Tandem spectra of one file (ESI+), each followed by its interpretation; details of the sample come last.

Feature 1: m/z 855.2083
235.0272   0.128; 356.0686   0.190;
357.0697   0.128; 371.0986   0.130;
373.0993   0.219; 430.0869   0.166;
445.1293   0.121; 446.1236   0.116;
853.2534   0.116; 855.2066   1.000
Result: Tentative composition C42H40NaO18+. This scan alone may not settle the call. Estimated probability 0.74. tR 6.8 min.
Fragment ions: 855.2066 precursor; 235.0272 C4H11O11+

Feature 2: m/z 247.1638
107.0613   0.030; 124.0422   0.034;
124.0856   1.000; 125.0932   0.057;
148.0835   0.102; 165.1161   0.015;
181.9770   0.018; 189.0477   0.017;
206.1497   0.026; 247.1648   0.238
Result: Tentative composition C12H19N6+. Estimated probability 0.74. tR 7.4 min.
Fragment ions: 247.1648 precursor; 124.0856 C6H10N3+

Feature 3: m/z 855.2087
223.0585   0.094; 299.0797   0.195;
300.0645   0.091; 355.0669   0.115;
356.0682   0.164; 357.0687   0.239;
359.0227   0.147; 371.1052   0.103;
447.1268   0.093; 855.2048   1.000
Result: Tentative composition C42H40NaO18+. This scan alone may not settle the call. Estimated probability 0.74. tR 6.8 min.

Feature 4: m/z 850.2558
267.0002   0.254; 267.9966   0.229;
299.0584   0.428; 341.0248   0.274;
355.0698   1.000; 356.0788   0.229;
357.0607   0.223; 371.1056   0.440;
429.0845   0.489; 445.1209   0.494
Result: Likely siloxane background ion. This scan alone may not settle the call. Estimated probability 0.92. tR 6.8 min.

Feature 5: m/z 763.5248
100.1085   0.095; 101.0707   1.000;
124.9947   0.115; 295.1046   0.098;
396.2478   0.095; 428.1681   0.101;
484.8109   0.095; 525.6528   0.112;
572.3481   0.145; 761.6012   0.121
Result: Tentative composition C42H77NaO8P+. Another ion of the same compound would help confirm this. Some main peaks are unassigned, so the spectrum may be mixed. tR 6.4 min.

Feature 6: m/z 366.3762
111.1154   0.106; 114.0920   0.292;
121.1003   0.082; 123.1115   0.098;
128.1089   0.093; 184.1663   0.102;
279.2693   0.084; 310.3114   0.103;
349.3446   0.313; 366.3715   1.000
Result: The ion is C24H48NO+. This scan alone may not settle the call. tR 6.4 min.

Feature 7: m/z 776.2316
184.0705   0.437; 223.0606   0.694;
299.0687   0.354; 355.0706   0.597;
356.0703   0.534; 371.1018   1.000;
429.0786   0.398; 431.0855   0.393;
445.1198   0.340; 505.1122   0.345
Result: Likely siloxane background ion. This scan alone may not settle the call. Estimated probability 0.93. tR 6.4 min.

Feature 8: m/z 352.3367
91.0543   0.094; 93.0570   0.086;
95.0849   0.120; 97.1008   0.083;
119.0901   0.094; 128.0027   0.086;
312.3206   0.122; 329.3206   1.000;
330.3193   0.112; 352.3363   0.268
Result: Low-mass fragments fit 97.1008 C7H13+, 91.0543 C7H7+. tR 6.7 min.

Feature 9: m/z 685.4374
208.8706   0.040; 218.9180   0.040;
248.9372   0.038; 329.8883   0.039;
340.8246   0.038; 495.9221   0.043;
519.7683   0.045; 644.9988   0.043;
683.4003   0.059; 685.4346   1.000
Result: Tentative composition C42H63NaO4P+. Another ion of the same compound would help confirm this. tR 6.9 min.

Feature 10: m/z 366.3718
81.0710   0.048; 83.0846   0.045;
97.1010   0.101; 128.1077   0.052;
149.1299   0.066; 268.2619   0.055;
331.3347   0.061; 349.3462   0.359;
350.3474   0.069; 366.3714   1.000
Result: Tentatively the lipid FA 24:1 amide (C24H47NO, [M+H]+). Estimated probability 0.58. tR 6.4 min.
Fragment ions: 366.3714 precursor; 349.3462 C24H45O+ (NH3 lost); 331.3347 C24H43+ (H2O + NH3 lost); 268.2619 C17H34NO+ (C7H14 lost); 128.1077 C7H14NO+; 97.1010 C7H13+; 83.0846 C6H11+; 81.0710 C6H9+

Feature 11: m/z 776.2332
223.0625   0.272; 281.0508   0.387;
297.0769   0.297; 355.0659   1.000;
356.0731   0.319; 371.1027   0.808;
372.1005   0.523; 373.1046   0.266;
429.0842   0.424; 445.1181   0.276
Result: Likely siloxane background ion. This scan alone may not settle the call. Estimated probability 0.93. tR 6.4 min.

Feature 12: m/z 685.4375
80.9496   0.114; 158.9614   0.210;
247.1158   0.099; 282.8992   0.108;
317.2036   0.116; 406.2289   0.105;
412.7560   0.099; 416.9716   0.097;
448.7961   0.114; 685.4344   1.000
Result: Tentative composition C42H63NaO4P+. Another ion of the same compound would help confirm this. tR 7.3 min.

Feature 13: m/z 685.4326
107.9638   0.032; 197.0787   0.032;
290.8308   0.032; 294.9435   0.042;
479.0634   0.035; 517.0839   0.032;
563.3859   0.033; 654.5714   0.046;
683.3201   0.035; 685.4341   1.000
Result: Tentative composition C42H63NaO4P+. Another ion of the same compound would help confirm this. tR 7.2 min.

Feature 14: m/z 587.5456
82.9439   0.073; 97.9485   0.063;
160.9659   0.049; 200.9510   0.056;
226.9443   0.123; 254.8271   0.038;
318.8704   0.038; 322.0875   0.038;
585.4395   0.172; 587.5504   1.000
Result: The ion is C36H72N2NaO2+. Another ion of the same compound would help confirm this. tR 7.4 min.

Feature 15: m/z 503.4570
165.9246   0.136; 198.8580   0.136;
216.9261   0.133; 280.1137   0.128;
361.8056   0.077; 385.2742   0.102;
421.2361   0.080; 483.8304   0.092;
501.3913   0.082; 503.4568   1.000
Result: The ion is C30H60N2NaO2+. Another ion of the same compound would help confirm this. tR 6.5 min.

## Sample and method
Organism or sample type: Homo sapiens
MS platform: maXis
Dataset: DrugMetabolism
